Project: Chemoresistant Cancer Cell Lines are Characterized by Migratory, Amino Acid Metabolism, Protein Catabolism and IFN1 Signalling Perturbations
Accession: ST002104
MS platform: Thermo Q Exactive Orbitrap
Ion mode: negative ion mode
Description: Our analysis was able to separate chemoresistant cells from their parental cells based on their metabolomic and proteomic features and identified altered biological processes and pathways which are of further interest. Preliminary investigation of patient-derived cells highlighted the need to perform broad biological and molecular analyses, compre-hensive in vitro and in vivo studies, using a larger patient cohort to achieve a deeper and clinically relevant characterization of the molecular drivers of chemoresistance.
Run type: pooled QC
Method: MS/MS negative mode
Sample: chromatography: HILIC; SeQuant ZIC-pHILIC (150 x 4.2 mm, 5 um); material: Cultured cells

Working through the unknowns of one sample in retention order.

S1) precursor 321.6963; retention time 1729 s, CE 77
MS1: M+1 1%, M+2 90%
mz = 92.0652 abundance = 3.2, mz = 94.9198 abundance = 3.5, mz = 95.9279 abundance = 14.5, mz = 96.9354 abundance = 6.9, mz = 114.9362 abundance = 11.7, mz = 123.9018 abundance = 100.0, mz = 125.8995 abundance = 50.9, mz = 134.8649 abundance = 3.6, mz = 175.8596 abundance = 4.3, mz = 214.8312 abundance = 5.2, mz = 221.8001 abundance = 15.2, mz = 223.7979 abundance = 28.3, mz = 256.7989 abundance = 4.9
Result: Reads as inorganic or metal-containing ion.

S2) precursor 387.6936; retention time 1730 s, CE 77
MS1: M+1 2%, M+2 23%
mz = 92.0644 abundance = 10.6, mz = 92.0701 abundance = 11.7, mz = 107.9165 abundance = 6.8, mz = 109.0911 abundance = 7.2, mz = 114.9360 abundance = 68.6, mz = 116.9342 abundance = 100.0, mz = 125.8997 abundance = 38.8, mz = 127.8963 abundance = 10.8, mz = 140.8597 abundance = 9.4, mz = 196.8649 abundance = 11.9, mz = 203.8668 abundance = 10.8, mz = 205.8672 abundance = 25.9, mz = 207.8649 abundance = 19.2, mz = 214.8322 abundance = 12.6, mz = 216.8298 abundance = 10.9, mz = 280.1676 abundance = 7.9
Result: Reads as inorganic or metal-containing ion.

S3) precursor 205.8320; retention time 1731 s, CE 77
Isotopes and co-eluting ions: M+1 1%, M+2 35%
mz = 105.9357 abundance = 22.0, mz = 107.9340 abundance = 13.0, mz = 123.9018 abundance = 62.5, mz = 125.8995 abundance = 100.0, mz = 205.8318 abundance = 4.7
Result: Reads as inorganic or metal-containing ion.

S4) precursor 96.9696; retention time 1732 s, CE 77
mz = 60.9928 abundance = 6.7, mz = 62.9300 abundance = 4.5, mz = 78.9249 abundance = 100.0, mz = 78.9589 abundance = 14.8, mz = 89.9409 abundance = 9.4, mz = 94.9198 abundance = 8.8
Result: Reads as inorganic or metal-containing ion. The spectrum may be mixed.

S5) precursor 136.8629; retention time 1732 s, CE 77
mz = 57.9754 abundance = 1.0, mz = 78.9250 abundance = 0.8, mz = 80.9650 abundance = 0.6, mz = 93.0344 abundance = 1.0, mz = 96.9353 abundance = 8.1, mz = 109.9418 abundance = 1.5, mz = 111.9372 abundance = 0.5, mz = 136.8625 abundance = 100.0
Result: Reads as inorganic or metal-containing ion.

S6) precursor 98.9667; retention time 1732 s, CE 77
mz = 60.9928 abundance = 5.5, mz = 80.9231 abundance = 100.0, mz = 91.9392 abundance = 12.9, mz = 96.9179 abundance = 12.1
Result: Reads as inorganic or metal-containing ion. The spectrum may be mixed.

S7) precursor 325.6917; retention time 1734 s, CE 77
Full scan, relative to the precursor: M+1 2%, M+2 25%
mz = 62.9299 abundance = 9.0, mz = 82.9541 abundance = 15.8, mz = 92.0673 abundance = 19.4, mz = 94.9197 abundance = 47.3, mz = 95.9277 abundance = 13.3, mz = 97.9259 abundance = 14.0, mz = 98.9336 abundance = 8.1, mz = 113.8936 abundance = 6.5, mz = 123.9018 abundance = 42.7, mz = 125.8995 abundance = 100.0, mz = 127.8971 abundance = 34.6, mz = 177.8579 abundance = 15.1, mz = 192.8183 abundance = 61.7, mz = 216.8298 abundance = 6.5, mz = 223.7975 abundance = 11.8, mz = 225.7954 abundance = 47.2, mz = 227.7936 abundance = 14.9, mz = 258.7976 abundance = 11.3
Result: Reads as inorganic or metal-containing ion.

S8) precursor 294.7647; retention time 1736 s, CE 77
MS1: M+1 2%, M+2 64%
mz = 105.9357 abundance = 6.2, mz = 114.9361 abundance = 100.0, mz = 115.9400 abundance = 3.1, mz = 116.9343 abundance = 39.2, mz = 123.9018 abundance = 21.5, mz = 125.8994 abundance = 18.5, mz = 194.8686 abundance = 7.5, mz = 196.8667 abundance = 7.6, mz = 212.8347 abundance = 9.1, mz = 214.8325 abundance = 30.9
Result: Reads as inorganic or metal-containing ion.

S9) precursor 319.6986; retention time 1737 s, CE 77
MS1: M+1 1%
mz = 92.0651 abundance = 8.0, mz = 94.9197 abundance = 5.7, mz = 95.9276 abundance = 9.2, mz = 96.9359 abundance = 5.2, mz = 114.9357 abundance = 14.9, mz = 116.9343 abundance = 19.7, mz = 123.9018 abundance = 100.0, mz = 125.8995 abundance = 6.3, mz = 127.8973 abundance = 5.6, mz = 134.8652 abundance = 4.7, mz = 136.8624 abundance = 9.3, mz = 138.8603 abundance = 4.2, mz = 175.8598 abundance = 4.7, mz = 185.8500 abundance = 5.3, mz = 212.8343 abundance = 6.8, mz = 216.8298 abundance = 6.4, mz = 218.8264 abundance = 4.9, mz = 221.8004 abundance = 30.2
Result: Reads as inorganic or metal-containing ion.

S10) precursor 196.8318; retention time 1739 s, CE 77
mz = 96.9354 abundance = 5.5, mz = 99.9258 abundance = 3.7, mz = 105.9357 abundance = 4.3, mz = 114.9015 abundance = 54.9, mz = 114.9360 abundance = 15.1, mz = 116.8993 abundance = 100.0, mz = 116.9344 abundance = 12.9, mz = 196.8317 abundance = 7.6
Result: Reads as inorganic or metal-containing ion.

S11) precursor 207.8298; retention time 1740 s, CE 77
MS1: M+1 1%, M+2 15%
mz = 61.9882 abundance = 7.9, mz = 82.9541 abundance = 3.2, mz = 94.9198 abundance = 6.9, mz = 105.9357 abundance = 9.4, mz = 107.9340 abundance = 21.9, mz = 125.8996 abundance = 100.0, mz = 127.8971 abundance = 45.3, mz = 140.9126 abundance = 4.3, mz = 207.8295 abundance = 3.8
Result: Reads as inorganic or metal-containing ion.

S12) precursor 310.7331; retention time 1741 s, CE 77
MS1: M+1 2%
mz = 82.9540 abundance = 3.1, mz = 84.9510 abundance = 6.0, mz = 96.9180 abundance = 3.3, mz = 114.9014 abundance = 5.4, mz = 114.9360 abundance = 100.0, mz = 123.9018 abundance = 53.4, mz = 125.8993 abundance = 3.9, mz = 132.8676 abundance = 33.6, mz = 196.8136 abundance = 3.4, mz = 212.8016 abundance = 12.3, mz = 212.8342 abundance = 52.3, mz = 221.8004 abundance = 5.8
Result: Reads as inorganic or metal-containing ion.

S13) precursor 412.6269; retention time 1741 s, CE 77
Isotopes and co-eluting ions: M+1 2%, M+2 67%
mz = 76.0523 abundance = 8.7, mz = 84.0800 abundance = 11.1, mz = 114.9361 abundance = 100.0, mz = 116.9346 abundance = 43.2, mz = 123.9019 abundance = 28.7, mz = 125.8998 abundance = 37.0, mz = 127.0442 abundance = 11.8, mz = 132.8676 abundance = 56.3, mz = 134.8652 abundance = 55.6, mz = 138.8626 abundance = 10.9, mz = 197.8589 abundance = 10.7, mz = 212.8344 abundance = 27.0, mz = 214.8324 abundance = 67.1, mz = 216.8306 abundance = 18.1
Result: Reads as inorganic or metal-containing ion.

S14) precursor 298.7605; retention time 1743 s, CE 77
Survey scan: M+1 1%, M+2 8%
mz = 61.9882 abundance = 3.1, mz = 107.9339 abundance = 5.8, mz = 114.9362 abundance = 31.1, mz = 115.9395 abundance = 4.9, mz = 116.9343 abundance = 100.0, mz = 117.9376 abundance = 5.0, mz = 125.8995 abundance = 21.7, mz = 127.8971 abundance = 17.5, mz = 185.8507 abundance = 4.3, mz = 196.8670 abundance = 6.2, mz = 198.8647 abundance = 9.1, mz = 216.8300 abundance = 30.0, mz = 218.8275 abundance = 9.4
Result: Reads as inorganic or metal-containing ion.

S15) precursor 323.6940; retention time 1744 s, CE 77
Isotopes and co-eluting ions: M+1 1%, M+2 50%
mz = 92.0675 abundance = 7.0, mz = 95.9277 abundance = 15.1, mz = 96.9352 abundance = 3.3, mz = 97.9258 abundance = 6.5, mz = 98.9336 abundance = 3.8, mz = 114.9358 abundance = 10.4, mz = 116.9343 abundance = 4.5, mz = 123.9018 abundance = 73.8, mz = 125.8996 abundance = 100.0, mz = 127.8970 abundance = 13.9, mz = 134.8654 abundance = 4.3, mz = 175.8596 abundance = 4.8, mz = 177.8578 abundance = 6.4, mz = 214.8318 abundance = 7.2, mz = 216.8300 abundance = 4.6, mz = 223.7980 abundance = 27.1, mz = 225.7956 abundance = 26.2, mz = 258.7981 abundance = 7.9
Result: Reads as inorganic or metal-containing ion.

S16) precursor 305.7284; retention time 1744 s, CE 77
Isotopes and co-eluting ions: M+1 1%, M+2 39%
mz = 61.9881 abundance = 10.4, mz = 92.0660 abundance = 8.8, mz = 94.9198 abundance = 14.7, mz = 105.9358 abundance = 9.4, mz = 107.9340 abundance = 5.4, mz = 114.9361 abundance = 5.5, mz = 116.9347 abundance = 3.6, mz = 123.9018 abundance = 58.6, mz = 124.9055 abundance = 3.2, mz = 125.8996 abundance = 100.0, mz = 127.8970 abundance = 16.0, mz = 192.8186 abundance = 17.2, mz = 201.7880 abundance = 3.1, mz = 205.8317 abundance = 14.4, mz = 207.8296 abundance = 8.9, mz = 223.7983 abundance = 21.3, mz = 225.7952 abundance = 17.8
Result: Reads as inorganic or metal-containing ion.

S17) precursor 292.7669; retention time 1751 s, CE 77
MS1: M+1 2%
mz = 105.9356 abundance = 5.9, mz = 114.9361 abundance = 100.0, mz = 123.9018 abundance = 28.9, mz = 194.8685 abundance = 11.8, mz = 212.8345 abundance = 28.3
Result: Reads as inorganic or metal-containing ion.

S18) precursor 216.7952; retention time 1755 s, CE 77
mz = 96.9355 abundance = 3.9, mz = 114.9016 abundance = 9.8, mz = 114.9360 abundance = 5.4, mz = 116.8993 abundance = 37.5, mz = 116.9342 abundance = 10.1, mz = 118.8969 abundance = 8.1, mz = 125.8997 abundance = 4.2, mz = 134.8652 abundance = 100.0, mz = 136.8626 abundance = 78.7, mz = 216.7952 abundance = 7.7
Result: Reads as inorganic or metal-containing ion.

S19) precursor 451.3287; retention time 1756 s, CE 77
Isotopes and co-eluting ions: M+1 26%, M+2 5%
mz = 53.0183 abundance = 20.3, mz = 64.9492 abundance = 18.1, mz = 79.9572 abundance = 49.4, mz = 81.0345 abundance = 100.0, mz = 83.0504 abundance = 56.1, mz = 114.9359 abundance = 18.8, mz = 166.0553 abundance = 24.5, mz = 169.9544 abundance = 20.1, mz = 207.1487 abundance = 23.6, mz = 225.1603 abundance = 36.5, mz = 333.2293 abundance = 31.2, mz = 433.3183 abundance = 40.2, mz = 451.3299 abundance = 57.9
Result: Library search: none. Formula: undetermined. Neutral losses: H2O to 433.3183.

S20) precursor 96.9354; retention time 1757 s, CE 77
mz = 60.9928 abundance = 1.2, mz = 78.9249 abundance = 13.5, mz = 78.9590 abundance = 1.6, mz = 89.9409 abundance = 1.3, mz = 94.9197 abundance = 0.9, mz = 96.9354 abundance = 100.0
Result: Reads as inorganic or metal-containing ion.

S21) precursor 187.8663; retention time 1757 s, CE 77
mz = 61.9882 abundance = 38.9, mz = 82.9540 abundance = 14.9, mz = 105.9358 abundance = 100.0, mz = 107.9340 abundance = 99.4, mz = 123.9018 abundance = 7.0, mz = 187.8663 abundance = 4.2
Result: Reads as inorganic or metal-containing ion.

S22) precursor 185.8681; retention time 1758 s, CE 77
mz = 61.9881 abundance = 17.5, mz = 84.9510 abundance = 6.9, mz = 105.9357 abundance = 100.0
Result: Reads as inorganic or metal-containing ion.

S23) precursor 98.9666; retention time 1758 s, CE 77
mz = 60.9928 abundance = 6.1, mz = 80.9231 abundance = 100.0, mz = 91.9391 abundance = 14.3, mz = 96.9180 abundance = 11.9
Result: Reads as inorganic or metal-containing ion. The spectrum may be mixed.

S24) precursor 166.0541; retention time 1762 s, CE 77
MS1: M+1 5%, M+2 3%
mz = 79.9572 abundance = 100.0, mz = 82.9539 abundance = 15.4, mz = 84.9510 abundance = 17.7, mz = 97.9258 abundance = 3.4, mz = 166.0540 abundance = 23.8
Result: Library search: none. Ranked ion formulas (unconfirmed): C5H12NO3S-, score 0.66. If right, neutral C5H13NO3S, [M-H]-.

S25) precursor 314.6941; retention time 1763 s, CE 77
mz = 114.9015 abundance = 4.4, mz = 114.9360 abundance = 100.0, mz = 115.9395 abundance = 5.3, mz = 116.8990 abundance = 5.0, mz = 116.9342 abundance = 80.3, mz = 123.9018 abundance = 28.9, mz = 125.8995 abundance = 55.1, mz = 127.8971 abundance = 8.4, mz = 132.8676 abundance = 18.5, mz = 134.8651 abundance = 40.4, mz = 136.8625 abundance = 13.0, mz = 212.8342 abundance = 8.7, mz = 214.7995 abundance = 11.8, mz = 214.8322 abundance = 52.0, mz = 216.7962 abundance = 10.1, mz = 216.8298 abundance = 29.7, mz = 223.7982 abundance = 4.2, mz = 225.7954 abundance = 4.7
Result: Reads as inorganic or metal-containing ion. The spectrum may be mixed.
